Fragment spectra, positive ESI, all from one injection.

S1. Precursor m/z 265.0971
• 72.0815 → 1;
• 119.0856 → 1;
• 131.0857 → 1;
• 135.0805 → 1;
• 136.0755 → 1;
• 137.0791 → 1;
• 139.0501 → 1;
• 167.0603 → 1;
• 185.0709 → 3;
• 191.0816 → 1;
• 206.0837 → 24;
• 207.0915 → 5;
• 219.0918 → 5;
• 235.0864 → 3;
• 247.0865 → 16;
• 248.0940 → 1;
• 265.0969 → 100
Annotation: Likely Perlolyrine, OCc1ccc(-c2nccc3c2[nH]c2ccccc23)o1 (C16H12N2O2, [M+H]+). It comes off at 8.4 min.
Chance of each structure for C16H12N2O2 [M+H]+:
- Perlolyrine, OCc1ccc(-c2nccc3c2[nH]c2ccccc23)o1, p=72%
- none of these, p=28%
Peaks:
- 265.0969 C16H13N2O2+ precursor
- 247.0865 C16H11N2O+ (loss of H2O)
- 235.0864 C15H11N2O+ (loss of CH2O)
- 219.0918 C15H11N2+ (loss of CH2O2)
- 207.0915 C14H11N2+ (loss of C2H2O2)
- 206.0837 C14H10N2+•
- 185.0709 C11H9N2O+ (loss of C5H4O)
- 139.0501 C6H7N2O2+

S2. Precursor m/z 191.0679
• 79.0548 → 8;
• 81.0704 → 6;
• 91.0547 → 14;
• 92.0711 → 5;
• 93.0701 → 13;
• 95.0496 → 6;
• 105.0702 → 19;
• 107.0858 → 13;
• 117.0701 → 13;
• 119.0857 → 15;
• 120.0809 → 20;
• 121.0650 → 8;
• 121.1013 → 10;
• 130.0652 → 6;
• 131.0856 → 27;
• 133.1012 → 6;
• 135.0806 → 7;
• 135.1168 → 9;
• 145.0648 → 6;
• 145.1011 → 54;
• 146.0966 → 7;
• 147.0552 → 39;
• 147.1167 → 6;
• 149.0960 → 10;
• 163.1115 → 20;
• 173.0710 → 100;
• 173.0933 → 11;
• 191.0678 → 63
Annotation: Low-mass fragments fit 135.0806 C9H11O+, 121.0650 C8H9O+, 119.0857 C9H11+, 107.0858 C8H11+, 105.0702 C8H9+, 95.0496 C6H7O+, 93.0701 C7H9+, 92.0711 C3H10NO2+, 91.0547 C7H7+, 81.0704 C6H9+, 79.0548 C6H7+. It comes off at 8.4 min.

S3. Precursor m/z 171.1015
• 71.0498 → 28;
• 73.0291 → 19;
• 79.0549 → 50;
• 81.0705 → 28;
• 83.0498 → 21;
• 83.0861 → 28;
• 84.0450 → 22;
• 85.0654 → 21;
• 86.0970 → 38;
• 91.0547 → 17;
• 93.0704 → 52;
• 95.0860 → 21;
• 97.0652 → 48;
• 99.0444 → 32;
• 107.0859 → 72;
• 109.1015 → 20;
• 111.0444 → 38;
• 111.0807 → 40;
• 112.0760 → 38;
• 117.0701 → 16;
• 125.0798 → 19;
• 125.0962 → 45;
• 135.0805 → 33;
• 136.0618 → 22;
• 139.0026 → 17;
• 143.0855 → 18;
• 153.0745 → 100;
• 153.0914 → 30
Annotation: Losses from the precursor: 2 H2O to 135.0805, CH2O2 to 125.0962, C2H4O2 to 111.0807, CH2O2 + H2O to 107.0859. Low-mass fragments fit 153.0914 C9H13O2+, 125.0962 C8H13O+, 112.0760 C6H10NO+, 111.0807 C7H11O+, 111.0444 C6H7O2+, 109.1015 C8H13+, 107.0859 C8H11+, 99.0444 C5H7O2+, 97.0652 C6H9O+, 95.0860 C7H11+, 93.0704 C7H9+, 85.0654 C5H9O+, 83.0861 C6H11+, 81.0705 C6H9+. It comes off at 8.5 min.

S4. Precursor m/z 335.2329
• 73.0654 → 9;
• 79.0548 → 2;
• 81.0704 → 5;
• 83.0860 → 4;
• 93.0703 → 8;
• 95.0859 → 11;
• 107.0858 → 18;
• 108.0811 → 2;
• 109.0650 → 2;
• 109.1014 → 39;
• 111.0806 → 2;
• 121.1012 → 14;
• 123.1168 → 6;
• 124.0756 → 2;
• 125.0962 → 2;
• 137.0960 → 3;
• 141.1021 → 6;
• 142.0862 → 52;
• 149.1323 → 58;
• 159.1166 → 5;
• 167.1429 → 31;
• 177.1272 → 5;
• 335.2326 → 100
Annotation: C19H31N2O3+; most likely C19H30N2O3 as [M+H]+. No structure assigned. It comes off at 8.5 min.
Peaks:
- 335.2326 C19H31N2O3+ precursor
- 177.1272 C12H17O+
- 167.1429 C11H19O+
- 159.1166 C12H15+
- 149.1323 C11H17+
- 142.0862 C7H12NO2+
- 141.1021 C7H13N2O+
- 137.0960 C9H13O+
- 123.1168 C9H15+
- 121.1012 C9H13+
- 109.1014 C8H13+
- 107.0858 C8H11+
- 95.0859 C7H11+
- 93.0703 C7H9+
- 83.0860 C6H11+
- 81.0704 C6H9+
- 73.0654 C4H9O+

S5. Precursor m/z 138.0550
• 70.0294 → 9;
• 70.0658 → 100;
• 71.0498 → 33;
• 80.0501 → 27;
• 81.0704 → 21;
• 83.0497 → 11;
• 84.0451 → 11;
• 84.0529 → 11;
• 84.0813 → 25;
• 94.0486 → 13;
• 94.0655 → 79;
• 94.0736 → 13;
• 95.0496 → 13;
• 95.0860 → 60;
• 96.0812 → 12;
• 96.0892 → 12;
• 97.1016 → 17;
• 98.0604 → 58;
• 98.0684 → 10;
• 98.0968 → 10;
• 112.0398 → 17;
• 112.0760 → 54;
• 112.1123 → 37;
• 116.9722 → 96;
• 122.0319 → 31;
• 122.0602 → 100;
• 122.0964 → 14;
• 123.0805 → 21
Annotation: The ion is C7H8NO2+. It comes off at 8.5 min.

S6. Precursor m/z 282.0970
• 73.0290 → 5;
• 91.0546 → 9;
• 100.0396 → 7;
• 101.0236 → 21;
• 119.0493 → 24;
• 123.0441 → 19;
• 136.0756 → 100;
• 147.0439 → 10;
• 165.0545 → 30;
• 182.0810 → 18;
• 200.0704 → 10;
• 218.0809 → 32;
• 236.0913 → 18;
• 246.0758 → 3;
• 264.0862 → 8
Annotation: Likely O=C(O)CCC(=O)NC(Cc1ccc(O)cc1)C(=O)O (C13H15NO6, [M+H]+). Class: Carboxylic acids and derivatives. It comes off at 8.5 min.
Chance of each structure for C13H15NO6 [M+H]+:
- O=C(O)CCC(=O)NC(Cc1ccc(O)cc1)C(=O)O, p=74%
- none of these, p=26%
Peaks:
- 264.0862 C13H14NO5+ (loss of H2O)
- 236.0913 C12H14NO4+ (loss of CH2O2)
- 218.0809 C12H12NO3+ (loss of CH2O2 + H2O)
- 200.0704 C12H10NO2+ (loss of CH6O4)
- 182.0810 C9H12NO3+
- 165.0545 C9H9O3+
- 147.0439 C9H7O2+
- 136.0756 C8H10NO+ tyrosine immonium
- 123.0441 C7H7O2+
- 119.0493 C8H7O+
- 101.0236 C4H5O3+
- 100.0396 C4H6NO2+
- 91.0546 C7H7+ benzyl/tropylium
- 73.0290 C3H5O2+

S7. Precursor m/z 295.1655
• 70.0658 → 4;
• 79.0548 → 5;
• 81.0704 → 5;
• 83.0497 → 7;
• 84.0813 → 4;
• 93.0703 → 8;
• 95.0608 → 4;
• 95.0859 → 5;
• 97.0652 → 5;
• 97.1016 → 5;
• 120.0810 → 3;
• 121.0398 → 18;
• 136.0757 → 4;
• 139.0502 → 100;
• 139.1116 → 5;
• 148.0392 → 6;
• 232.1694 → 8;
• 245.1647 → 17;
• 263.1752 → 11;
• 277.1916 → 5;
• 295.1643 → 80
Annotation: Tentative formulas, best first: C15H23N2O4+ (93% of fragment height). If right, neutral C15H22N2O4, [M+H]+. Under C15H23N2O4+: peaks explained: 148.0392 C8H6NO2+, 139.1116 C9H15O+, 139.0502 C6H7N2O2+, 121.0398 C6H5N2O+, 97.1016 C7H13+, 97.0652 C6H9O+, 95.0859 C7H11+, 93.0703 C7H9+, 84.0813 C5H10N+, 83.0497 C5H7O+, 81.0704 C6H9+, 79.0548 C6H7+. It comes off at 8.5 min.

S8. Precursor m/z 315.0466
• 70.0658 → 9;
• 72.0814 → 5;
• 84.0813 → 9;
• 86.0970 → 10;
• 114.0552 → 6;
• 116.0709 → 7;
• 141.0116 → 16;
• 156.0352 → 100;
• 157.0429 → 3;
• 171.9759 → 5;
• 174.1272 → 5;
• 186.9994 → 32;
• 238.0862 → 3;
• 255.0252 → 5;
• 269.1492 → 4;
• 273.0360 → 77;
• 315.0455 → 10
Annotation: Tentative formulas, best first: C12H15N2O4S2+ (80% of fragment height). If right, neutral C12H14N2O4S2, [M+H]+. Under C12H15N2O4S2+: assigned ions: 273.0360 C10H13N2O3S2+, 255.0252 C10H11N2O2S2+, 186.9994 C6H7N2OS2+, 141.0116 C5H5N2OS+, 116.0709 C5H10NO2+, 114.0552 C5H8NO2+, 84.0813 C5H10N+, 72.0814 C4H10N+, 70.0658 C4H8N+. Losses from the precursor: C2H2O to 273.0360. It comes off at 8.5 min.

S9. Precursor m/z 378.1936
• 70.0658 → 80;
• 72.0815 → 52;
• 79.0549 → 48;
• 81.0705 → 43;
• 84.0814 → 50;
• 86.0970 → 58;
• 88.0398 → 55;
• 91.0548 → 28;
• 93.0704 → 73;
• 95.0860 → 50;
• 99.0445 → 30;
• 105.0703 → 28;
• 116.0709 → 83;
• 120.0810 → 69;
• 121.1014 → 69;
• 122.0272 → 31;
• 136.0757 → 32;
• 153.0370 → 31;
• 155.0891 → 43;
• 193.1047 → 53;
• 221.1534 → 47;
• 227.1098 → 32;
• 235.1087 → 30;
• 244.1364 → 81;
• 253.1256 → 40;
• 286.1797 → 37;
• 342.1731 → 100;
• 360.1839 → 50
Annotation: Tentative formulas, best first: C17H32NO6S+ (77% of fragment height). If right, neutral C17H31NO6S, [M+H]+. Under C17H32NO6S+: main product ions: 360.1839 C17H30NO5S+, 342.1731 C17H28NO4S+, 253.1256 C14H21O2S+, 244.1364 C12H22NO2S+, 227.1098 C12H19O2S+, 221.1534 C14H21O2+, 193.1047 C12H17S+, 155.0891 C9H15S+, 153.0370 C8H9OS+, 136.0757 C8H10NO+, 122.0272 C3H8NO2S+, 121.1014 C9H13+, 120.0810 C8H10N+, 116.0709 C5H10NO2+, 105.0703 C8H9+, 99.0445 C5H7O2+, 95.0860 C7H11+, 93.0704 C7H9+, 91.0548 C7H7+, 88.0398 C3H6NO2+, 86.0970 C5H12N+, 84.0814 C5H10N+, 81.0705 C6H9+, 79.0549 C6H7+, 72.0815 C4H10N+, 70.0658 C4H8N+. Losses from the precursor: H2O to 360.1839, 2 H2O to 342.1731. It comes off at 8.5 min.

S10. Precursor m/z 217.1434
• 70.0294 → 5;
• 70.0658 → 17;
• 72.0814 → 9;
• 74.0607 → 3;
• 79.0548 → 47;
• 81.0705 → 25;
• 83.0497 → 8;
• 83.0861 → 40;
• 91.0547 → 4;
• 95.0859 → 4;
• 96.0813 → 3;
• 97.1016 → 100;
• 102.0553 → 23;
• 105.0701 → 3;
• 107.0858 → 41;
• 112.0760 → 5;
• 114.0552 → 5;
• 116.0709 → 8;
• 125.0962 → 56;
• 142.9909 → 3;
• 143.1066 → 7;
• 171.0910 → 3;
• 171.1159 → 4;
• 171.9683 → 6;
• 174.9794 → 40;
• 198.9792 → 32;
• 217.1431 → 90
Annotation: Low-mass fragments fit 143.1066 C8H15O2+, 125.0962 C8H13O+, 97.1016 C7H13+, 83.0861 C6H11+, 83.0497 C5H7O+, 81.0705 C6H9+. It comes off at 8.5 min.

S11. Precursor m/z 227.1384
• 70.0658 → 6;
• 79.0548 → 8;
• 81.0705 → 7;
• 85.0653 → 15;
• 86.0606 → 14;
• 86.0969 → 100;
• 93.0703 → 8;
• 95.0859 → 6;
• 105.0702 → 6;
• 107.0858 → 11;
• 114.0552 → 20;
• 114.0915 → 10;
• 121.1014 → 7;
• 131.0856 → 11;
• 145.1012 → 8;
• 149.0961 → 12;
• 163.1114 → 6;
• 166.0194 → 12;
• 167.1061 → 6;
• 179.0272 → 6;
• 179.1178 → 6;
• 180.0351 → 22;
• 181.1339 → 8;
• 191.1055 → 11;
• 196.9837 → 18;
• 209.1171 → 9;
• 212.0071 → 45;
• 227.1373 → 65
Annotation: Low-mass fragments fit 149.0961 C10H13O+, 121.1014 C9H13+, 114.0915 C6H12NO+, 114.0552 C5H8NO2+, 107.0858 C8H11+, 105.0702 C8H9+, 95.0859 C7H11+, 93.0703 C7H9+, 86.0969 C5H12N+, 86.0606 C4H8NO+, 85.0653 C5H9O+, 81.0705 C6H9+, 79.0548 C6H7+. It comes off at 8.5 min.

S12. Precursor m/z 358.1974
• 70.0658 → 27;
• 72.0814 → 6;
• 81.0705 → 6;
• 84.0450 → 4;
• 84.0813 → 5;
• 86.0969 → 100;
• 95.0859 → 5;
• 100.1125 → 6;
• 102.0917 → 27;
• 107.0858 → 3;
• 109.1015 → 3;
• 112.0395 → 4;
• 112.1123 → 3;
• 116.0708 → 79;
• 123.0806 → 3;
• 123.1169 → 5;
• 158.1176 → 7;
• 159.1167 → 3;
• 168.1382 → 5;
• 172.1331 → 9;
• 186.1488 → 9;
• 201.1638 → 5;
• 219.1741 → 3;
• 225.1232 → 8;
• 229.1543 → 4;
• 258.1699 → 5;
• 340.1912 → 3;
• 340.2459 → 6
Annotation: C16H28N3O6+; most likely C16H27N3O6 as [M+H]+. No structure assigned. It comes off at 8.5 min.
Peaks:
- 258.1699 C13H24NO4+
- 229.1543 C11H21N2O3+
- 225.1232 C11H17N2O3+
- 201.1638 C15H21+
- 186.1488 C10H20NO2+
- 172.1331 C9H18NO2+
- 168.1382 C10H18NO+
- 158.1176 C8H16NO2+
- 123.1169 C9H15+
- 116.0708 C5H10NO2+
- 102.0917 C5H12NO+
- 100.1125 C6H14N+
- 95.0859 C7H11+
- 86.0969 C5H12N+
- 84.0813 C5H10N+
- 84.0450 C4H6NO+
- 81.0705 C6H9+
- 72.0814 C4H10N+
- 70.0658 C4H8N+

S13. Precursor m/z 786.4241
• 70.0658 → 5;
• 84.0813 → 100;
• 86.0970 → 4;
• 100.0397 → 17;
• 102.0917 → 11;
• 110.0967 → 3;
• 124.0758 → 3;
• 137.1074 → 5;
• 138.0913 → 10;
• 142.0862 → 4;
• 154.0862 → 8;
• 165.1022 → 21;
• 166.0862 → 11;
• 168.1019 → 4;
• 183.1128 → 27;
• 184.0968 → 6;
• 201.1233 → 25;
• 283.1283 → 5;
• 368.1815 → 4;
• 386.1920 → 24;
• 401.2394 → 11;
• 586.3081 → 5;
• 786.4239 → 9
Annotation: Low-mass fragments fit 165.1022 C9H13N2O+, 154.0862 C8H12NO2+, 138.0913 C8H12NO+, 102.0917 C5H12NO+, 100.0397 C4H6NO2+, 84.0813 C5H10N+. It comes off at 8.6 min.

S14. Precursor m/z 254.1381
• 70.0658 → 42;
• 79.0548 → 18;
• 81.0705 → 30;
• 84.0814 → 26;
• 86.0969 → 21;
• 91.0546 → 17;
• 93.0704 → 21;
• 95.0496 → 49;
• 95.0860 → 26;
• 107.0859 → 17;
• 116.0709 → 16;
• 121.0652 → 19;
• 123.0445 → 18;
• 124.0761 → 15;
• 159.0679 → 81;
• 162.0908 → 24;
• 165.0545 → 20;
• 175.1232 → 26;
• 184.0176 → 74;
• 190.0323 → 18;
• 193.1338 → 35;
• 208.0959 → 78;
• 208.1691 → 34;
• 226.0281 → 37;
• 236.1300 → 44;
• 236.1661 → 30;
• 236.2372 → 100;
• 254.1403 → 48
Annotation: Losses from the precursor: C2H6O to 208.0959. Low-mass fragments fit 124.0761 C7H10NO+, 123.0445 C7H7O2+, 121.0652 C8H9O+, 116.0709 C5H10NO2+, 107.0859 C8H11+, 95.0860 C7H11+, 95.0496 C6H7O+, 93.0704 C7H9+, 91.0546 C7H7+, 86.0969 C5H12N+, 84.0814 C5H10N+, 81.0705 C6H9+, 79.0548 C6H7+. It comes off at 8.6 min.

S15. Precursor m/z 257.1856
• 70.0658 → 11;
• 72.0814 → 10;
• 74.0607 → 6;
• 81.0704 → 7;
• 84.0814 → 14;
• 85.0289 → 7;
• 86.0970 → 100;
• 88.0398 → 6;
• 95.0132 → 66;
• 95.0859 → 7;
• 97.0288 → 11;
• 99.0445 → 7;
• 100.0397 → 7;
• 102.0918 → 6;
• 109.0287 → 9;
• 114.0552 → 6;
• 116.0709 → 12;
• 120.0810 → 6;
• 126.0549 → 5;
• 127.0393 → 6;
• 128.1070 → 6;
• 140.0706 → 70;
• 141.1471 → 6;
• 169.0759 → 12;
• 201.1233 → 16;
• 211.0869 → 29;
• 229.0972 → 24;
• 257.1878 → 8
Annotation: Best ion formula, uncertain: C13H25N2O3+. It comes off at 8.6 min.
Peaks:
- 257.1878 C13H25N2O3+ precursor
- 201.1233 C9H17N2O3+ (loss of C4H8)
- 140.0706 C7H10NO2+
- 128.1070 C7H14NO+
- 127.0393 C6H7O3+
- 126.0549 C6H8NO2+
- 120.0810 C8H10N+
- 116.0709 C5H10NO2+
- 114.0552 C5H8NO2+
- 109.0287 C6H5O2+
- 102.0918 C5H12NO+
- 100.0397 C4H6NO2+
- 99.0445 C5H7O2+
- 97.0288 C5H5O2+
- 95.0859 C7H11+
- 95.0132 C5H3O2+
- 88.0398 C3H6NO2+
- 86.0970 C5H12N+
- 85.0289 C4H5O2+
- 84.0814 C5H10N+
- 81.0704 C6H9+
- 74.0607 C3H8NO+
- 72.0814 C4H10N+
- 70.0658 C4H8N+

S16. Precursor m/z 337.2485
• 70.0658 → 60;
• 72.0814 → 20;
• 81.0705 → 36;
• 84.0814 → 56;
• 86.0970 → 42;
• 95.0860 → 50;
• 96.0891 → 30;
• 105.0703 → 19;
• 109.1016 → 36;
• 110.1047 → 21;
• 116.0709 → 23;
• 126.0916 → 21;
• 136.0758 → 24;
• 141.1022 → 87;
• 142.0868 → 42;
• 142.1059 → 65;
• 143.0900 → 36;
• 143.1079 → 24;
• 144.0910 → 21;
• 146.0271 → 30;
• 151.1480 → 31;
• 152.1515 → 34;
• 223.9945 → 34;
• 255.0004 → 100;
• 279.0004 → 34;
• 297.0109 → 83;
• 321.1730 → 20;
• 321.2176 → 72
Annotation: Low-mass fragments fit 151.1480 C11H19+, 142.0868 C7H12NO2+, 141.1022 C7H13N2O+, 136.0758 C8H10NO+, 126.0916 C7H12NO+, 116.0709 C5H10NO2+, 109.1016 C8H13+, 105.0703 C8H9+, 95.0860 C7H11+, 86.0970 C5H12N+, 84.0814 C5H10N+, 81.0705 C6H9+. It comes off at 8.6 min.

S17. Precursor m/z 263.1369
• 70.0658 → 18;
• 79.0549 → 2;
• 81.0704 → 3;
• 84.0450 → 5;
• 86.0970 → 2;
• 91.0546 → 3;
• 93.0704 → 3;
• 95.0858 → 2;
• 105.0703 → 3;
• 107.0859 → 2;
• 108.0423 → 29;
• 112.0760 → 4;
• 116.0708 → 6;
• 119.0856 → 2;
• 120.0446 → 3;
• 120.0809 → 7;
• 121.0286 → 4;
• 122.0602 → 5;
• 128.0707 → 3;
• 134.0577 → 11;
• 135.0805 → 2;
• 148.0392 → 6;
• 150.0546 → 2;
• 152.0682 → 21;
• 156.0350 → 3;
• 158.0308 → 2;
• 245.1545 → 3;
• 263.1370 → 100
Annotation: Best ion formula, uncertain: C12H20N2NaO3+. A better scan would help confirm this. It comes off at 8.6 min.
Chance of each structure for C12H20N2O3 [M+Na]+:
- 1-[1-[1-(2-oxopyrrolidin-1-yl)ethoxy]ethyl]pyrrolidin-2-one, CC(OC(C)N1CCCC1=O)N1CCCC1=O, p=18%
- C=C(C)C(=O)NC(C)OC(C)NC(=O)C(=C)C, p=4%
- none of these, p=78%
Peaks:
- 263.1370 C12H20N2NaO3+ precursor
- 152.0682 C6H11NNaO2+
- 150.0546 C8H8NO2+
- 135.0805 C9H11O+
- 134.0577 C6H9NNaO+
- 128.0707 C6H10NO2+
- 122.0602 C7H8NO+
- 121.0286 C7H5O2+
- 120.0809 C8H10N+
- 120.0446 C7H6NO+
- 119.0856 C9H11+
- 116.0708 C5H10NO2+
- 112.0760 C6H10NO+
- 108.0423 C4H7NNaO+
- 107.0859 C8H11+
- 105.0703 C8H9+
- 95.0858 C7H11+
- 93.0704 C7H9+
- 91.0546 C7H7+
- 86.0970 C5H12N+
- 84.0450 C4H6NO+
- 81.0704 C6H9+
- 79.0549 C6H7+
- 70.0658 C4H8N+

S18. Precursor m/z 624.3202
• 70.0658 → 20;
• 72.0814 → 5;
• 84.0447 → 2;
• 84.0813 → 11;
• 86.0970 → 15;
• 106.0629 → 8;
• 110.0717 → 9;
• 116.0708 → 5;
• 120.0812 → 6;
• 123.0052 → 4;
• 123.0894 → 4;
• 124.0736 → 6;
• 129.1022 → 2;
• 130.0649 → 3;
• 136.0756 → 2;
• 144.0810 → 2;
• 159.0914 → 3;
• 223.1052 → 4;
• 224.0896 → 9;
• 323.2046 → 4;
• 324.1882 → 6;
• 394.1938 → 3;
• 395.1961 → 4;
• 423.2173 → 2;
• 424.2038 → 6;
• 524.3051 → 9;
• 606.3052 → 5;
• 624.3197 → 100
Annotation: C27H47N5NaO10+; most likely C27H47N5O10 as [M+Na]+. No structure assigned. A better scan would help confirm this. It comes off at 8.6 min.
Chance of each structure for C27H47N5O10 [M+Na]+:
- O=C1CCC(=O)N(O)CCCCCNC(=O)CCC(=O)N(O)CCCCCOC(=O)CCC(=O)N(O)CCCCCN1, p=33%
- none of these, p=67%
Peaks:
- 624.3197 C27H47N5NaO10+ precursor
- 524.3051 C23H43N5NaO7+
- 424.2038 C15H30N5O9+
- 394.1938 C14H28N5O8+
- 324.1882 C11H26N5O6+
- 224.0896 C9H15NNaO4+
- 223.1052 C9H16N2NaO3+
- 159.0914 C10H11N2+
- 144.0810 C10H10N+
- 136.0756 C8H10NO+
- 130.0649 C9H8N+
- 129.1022 C6H13N2O+
- 124.0736 C5H11NNaO+
- 123.0894 C5H12N2Na+
- 123.0052 C4H4NaO3+
- 120.0812 C8H10N+
- 116.0708 C5H10NO2+
- 110.0717 C5H8N3+
- 106.0629 C5H9NNa+
- 86.0970 C5H12N+
- 84.0813 C5H10N+
- 84.0447 C4H6NO+
- 72.0814 C4H10N+
- 70.0658 C4H8N+

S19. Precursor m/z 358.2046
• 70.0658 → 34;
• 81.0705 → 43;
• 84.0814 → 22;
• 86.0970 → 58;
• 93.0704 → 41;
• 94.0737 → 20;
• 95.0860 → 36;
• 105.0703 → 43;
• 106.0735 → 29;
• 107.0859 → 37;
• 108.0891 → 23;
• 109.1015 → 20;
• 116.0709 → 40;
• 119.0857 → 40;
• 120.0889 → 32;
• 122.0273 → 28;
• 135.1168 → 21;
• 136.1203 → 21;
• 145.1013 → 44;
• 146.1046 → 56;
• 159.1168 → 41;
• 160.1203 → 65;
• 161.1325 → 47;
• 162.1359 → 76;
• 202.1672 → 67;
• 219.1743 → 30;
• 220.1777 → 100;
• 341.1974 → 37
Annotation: Low-mass fragments fit 161.1325 C12H17+, 159.1168 C12H15+, 145.1013 C11H13+, 135.1168 C10H15+, 119.0857 C9H11+, 116.0709 C5H10NO2+, 109.1015 C8H13+, 107.0859 C8H11+, 105.0703 C8H9+, 95.0860 C7H11+, 93.0704 C7H9+, 86.0970 C5H12N+, 84.0814 C5H10N+, 81.0705 C6H9+. It comes off at 8.6 min.

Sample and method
Organism or sample type: Streptomyces clavuligerus
Strain: ATCC 27064
Study: Streptomyces clavuligerus Lab
